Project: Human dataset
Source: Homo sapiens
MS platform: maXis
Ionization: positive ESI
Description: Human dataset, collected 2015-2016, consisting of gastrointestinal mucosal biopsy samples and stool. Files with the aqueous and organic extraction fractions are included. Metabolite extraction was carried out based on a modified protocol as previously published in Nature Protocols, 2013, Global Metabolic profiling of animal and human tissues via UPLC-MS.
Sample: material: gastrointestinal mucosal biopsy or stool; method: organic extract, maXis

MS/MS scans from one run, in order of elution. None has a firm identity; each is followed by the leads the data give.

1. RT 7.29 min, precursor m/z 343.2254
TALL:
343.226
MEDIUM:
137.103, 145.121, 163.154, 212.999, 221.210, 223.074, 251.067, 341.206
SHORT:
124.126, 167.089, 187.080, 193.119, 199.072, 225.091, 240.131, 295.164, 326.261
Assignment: Fragments with one fitting formula: 163.154 C6H19N4O+.

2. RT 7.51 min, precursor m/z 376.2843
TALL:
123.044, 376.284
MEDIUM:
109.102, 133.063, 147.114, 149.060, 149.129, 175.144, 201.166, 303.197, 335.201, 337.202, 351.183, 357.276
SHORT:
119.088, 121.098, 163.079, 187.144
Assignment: Best ion formula, uncertain: C23H38NO3+.
Assigned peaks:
376.284 precursor
303.197 C19H27O3+ (C4H11N lost)
201.166 C15H21+
149.060 C9H9O2+
123.044 C7H7O2+
109.102 C8H13+

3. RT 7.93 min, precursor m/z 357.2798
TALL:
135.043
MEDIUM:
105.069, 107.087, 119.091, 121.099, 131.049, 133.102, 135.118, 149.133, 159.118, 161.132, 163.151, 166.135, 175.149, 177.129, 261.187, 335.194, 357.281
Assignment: Best ion formula, uncertain: C24H37O2+.
Assigned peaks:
357.281 precursor
261.187 C17H25O2+ (C7H12 lost)
175.149 C13H19+
161.132 C12H17+
159.118 C12H15+
149.133 C11H17+
135.043 C8H7O2+
133.102 C10H13+
131.049 C9H7O+
121.099 C9H13+
107.087 C8H11+
105.069 C8H9+

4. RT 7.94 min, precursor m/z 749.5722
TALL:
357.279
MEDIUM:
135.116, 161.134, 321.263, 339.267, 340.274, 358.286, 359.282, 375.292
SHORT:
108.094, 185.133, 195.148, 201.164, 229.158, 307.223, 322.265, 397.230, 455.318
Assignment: Best ion formula, uncertain: C48H77O6+.
Assigned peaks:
455.318 C29H43O4+
375.292 C24H39O3+
357.279 C24H37O2+
339.267 C24H35O+
321.263 C17H37O5+
229.158 C16H21O+
201.164 C15H21+
185.133 C14H17+
135.116 C10H15+

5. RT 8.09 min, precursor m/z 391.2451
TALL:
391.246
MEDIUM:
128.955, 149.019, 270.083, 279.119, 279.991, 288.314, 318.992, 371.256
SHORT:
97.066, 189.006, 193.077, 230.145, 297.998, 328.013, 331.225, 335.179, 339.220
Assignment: Best ion formula, uncertain: C21H36NaO5+. Another ion of the same compound would help confirm this.

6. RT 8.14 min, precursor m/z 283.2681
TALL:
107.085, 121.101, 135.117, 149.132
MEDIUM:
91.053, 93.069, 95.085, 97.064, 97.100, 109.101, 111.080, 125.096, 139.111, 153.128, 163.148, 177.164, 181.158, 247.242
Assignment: Unknown.

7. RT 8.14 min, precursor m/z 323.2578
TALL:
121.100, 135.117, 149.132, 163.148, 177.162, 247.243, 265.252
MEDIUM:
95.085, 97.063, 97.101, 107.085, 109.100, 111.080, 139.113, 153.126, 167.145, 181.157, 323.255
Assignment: Best ion formula, uncertain: C18H36NaO3+.
Assigned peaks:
323.255 precursor
247.243 C18H31+ (H5NaO3 lost)
163.148 C12H19+
153.126 C8H18NaO+
149.132 C11H17+
139.113 C9H15O+
135.117 C10H15+
111.080 C7H11O+
109.100 C8H13+
107.085 C8H11+
97.101 C7H13+

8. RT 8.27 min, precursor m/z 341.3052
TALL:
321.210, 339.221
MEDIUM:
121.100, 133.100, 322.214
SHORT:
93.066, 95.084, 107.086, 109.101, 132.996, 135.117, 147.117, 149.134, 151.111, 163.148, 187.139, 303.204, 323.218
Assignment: Fragments with one fitting formula: 135.117 C10H15+, 107.086 C8H11+.

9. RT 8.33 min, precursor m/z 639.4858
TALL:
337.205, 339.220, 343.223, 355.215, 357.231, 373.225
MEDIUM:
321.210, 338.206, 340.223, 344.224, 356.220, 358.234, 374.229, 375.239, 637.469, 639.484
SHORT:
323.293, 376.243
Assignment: Tentative formulas, best first: C36H68N2O5P+ (97% of fragment height).

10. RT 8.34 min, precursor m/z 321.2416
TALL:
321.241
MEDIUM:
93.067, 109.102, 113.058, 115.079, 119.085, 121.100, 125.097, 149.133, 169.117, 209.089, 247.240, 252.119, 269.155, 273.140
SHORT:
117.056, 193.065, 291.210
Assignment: The ion is C20H33O3+.

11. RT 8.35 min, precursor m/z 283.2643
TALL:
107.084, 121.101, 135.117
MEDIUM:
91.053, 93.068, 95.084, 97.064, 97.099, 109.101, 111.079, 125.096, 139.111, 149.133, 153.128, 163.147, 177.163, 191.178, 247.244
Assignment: Best ion formula, uncertain: C18H35O2+. Another ion of the same compound would help confirm this.
Assigned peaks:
247.244 C18H31+ (2 H2O lost)
153.128 C10H17O+
149.133 C11H17+
139.111 C9H15O+
135.117 C10H15+
125.096 C8H13O+
121.101 C9H13+
111.079 C7H11O+
109.101 C8H13+
107.084 C8H11+
97.064 C6H9O+
95.084 C7H11+
93.068 C7H9+
91.053 C7H7+

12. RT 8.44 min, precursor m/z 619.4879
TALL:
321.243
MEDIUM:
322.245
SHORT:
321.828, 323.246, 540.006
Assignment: Best ion formula, uncertain: C36H68NaO6+.
Assigned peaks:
321.243 C20H33O3+

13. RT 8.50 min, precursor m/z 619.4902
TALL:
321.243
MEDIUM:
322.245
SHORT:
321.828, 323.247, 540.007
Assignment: Best ion formula, uncertain: C36H68NaO6+.

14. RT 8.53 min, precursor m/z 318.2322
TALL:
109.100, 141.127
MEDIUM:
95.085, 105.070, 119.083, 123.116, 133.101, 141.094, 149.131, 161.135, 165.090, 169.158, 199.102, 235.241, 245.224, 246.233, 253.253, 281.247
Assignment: Unassigned.

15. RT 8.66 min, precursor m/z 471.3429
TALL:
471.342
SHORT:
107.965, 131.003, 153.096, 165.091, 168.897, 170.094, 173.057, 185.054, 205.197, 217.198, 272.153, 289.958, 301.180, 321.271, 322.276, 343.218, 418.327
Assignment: Best ion formula, uncertain: C30H47O4+. A better scan would help confirm this.

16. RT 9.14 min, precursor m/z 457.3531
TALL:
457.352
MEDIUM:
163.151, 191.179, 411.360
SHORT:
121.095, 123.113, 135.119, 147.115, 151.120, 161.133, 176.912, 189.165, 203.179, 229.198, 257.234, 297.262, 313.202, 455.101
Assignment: No annotation.

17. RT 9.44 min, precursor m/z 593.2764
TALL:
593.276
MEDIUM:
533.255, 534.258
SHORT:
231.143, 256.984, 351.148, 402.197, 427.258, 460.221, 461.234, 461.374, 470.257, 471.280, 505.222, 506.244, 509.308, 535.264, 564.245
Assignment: Losses from the precursor: C2H4O2 to 533.255, C5H8O4 to 461.234.

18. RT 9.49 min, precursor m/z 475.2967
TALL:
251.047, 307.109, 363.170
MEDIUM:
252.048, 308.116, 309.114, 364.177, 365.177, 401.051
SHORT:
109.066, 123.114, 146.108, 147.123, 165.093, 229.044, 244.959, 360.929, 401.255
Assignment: Likely formula C28H43O4P ([M+H]+, ion C28H44O4P+). A better scan would help confirm this.
Possible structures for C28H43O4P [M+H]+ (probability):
bis(2,4-ditert-butylphenyl) hydrogen phosphate, CC(C)(C)c1ccc(OP(=O)(O)Oc2ccc(C(C)(C)C)cc2C(C)(C)C)c(C(C)(C)C)c1 (0.30)
bis(2,6-ditert-butylphenyl) hydrogen phosphate, CC(C)(C)c1cccc(C(C)(C)C)c1OP(=O)(O)Oc1c(C(C)(C)C)cccc1C(C)(C)C (0.06)
CC(C)(C)CC(C)(C)c1ccc(OP(=O)(O)Oc2ccc(C(C)(C)CC(C)(C)C)cc2)cc1 (0.03)
bis(3,5-ditert-butylphenyl) hydrogen phosphate, CC(C)(C)c1cc(OP(=O)(O)Oc2cc(C(C)(C)C)cc(C(C)(C)C)c2)cc(C(C)(C)C)c1 (0.03)
other (0.58)
Assigned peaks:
363.170 C20H28O4P+
307.109 C16H20O4P+

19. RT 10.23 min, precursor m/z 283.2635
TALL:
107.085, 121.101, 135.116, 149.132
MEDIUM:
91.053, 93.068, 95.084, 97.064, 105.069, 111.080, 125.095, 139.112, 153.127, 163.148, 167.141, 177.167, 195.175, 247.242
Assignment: Losses from the precursor: 2 H2O to 247.242. Tentative formulas, best first: C18H35O2+ (77% of fragment height). If right, neutral C18H34O2, [M+H]+. Under C18H35O2+: peaks explained: 247.242 C18H31+, 195.175 C13H23O+, 153.127 C10H17O+, 149.132 C11H17+, 139.112 C9H15O+, 135.116 C10H15+, 125.095 C8H13O+, 121.101 C9H13+, 111.080 C7H11O+, 107.085 C8H11+, 105.069 C8H9+, 97.064 C6H9O+, 95.084 C7H11+, 91.053 C7H7+.

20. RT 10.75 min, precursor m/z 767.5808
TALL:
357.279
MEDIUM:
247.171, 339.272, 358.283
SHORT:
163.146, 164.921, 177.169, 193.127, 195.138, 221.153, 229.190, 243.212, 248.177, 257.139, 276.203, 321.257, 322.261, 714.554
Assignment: [M+H]+ of C48H78O7; a weak lead is CC(CCC(=O)OC1CCC2(C)C(CCC3C2CC(O)C2(C)C(C(C)CCC(=O)O)CCC32)C1)C1CCC2C3CCC4CC(O)CCC4(C)C3CC(O)C12C or something close to it. Likely class: Steroids and steroid derivatives.
Possible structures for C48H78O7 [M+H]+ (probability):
CC(CCC(=O)OC1CCC2(C)C(CCC3C2CC(O)C2(C)C(C(C)CCC(=O)O)CCC32)C1)C1CCC2C3CCC4CC(O)CCC4(C)C3CC(O)C12C (0.08)
CC(CCC(=O)OC1CCC2(C)C(C1)CC(O)C1C2CCC2(C)C(C(C)CCC(=O)O)CCC12)C1CCC2C3C(O)CC4CC(O)CCC4(C)C3CCC12C (0.06)
other (0.86)
Assigned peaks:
357.279 C24H37O2+
321.257 C24H33+
257.139 C13H21O5+
247.171 C16H23O2+
243.212 C18H27+
221.153 C14H21O2+
195.138 C12H19O2+

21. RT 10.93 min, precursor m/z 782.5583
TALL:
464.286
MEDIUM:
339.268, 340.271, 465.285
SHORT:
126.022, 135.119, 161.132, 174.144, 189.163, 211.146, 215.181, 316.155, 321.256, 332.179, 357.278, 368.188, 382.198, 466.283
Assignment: Best ion formula, uncertain: C42H82NNaO8P+. A better scan would help confirm this.
Assigned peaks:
316.155 C18H22NO4+
215.181 C16H23+
161.132 C12H17+

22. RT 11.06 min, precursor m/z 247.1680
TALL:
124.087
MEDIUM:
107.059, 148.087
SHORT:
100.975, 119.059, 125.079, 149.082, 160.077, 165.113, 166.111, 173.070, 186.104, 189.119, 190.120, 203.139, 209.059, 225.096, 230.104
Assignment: Best ion formula, uncertain: C12H19N6+.
Assigned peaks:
186.104 C11H12N3+ (CH7N3 lost)
165.113 C8H13N4+ (C4H6N2 lost)
149.082 C7H9N4+ (C5H10N2 lost)
148.087 C8H10N3+ (C4H9N3 lost)
124.087 C6H10N3+
119.059 C7H7N2+
107.059 C6H7N2+

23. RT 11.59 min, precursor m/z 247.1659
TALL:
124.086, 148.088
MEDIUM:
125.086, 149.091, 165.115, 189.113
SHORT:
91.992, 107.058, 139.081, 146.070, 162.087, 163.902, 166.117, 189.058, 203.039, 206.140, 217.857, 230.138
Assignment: Possibly a dimer of the ion at 124.086.

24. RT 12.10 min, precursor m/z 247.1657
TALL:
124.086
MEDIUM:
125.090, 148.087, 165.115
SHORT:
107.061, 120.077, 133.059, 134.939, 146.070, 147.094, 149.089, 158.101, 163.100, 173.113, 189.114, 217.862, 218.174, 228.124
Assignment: Best ion formula, uncertain: C12H19N6+. A better scan would help confirm this.
Assigned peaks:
189.114 C10H13N4+ (C2H6N2 lost)
148.087 C8H10N3+ (C4H9N3 lost)
146.070 C8H8N3+
124.086 C6H10N3+
107.061 C6H7N2+

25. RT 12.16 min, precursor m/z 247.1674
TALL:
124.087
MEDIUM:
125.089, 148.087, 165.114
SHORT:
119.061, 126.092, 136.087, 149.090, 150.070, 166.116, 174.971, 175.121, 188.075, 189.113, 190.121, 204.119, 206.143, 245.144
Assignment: Best ion formula, uncertain: C12H19N6+.
Assigned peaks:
189.113 C10H13N4+ (C2H6N2 lost)
165.114 C8H13N4+ (C4H6N2 lost)
148.087 C8H10N3+ (C4H9N3 lost)
124.087 C6H10N3+
